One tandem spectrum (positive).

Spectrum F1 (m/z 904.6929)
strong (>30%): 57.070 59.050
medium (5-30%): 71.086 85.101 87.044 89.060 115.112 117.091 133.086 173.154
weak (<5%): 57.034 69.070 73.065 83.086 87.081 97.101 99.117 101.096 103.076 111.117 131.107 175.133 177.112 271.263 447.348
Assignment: Peaks explained: 89.060 C4H9O2+, 59.050 C3H7O+, 57.070 C4H9+. Ion C46H98NO15+, likely [M+NH4]+ of C46H94O15; structure open. (p = 0.75). Retention time: 5.9 min.

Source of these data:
Source: Homo sapiens
Acquired on: Q Exactive
Method: C18 positive ESI, Q Exactive
Extract: ethanol-water (9:1)
Material: nasal cavity
Clinical group: healthy
Title: Amerindians UrbanizationGradient
Repository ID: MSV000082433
